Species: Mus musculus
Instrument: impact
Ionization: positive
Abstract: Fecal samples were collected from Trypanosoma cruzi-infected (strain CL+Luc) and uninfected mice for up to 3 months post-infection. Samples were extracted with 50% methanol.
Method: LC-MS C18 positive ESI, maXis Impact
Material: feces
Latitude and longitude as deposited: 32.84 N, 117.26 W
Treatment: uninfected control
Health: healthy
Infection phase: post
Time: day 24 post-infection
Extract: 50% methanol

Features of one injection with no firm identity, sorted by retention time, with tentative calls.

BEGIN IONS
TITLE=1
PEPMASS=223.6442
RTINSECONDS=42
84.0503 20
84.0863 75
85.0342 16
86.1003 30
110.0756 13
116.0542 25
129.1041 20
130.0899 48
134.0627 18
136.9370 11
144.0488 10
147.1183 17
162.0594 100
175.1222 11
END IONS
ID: No confident match or formula.

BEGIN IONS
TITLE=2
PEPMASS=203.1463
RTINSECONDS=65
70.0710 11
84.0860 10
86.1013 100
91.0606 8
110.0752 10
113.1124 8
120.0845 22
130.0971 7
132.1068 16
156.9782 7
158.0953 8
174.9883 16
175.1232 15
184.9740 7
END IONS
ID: No confident match or formula.

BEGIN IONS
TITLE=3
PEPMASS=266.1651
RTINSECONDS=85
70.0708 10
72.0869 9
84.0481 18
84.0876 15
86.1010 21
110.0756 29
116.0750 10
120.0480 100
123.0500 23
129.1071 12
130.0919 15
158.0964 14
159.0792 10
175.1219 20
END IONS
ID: Losses from the precursor: C6H12O6 to 86.1010.

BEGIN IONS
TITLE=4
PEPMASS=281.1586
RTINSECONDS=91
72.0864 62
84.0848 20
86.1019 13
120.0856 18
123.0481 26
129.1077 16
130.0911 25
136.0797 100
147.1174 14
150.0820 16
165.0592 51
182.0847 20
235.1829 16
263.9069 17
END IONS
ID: Not annotated.

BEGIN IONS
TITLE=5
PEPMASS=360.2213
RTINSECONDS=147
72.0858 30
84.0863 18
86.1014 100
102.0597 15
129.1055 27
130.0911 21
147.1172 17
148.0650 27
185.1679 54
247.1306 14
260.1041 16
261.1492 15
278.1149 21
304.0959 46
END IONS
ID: No confident match or formula.

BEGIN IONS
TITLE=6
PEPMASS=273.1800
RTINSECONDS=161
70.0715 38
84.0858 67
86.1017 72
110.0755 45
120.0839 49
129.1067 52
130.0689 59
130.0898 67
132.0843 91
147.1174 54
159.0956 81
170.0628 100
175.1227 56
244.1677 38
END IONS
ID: No annotation.

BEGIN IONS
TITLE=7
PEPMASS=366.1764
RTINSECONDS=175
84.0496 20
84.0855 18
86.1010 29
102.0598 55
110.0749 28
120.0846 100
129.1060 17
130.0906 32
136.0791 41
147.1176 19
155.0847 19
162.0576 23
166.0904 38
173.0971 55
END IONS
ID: Unassigned.

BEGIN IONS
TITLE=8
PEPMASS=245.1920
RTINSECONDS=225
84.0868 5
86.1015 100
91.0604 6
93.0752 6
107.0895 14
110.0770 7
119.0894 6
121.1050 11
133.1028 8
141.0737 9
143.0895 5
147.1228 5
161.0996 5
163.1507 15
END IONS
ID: Best ion formula, uncertain: C17H25O+. May be an in-source fragment. Some main peaks are unassigned, so the spectrum may be mixed.

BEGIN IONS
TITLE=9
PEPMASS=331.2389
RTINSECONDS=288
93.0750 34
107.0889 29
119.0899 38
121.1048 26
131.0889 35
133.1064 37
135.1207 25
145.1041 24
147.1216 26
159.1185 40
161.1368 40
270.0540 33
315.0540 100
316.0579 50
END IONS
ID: Not annotated.

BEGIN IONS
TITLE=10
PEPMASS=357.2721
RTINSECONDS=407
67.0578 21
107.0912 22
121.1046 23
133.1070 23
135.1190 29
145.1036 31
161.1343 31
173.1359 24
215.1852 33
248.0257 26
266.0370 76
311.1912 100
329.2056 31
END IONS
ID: No confident match or formula.

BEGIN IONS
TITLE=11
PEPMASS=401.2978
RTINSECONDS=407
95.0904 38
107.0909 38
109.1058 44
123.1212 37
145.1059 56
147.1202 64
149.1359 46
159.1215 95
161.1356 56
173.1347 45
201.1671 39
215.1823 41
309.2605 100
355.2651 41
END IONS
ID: Not annotated.
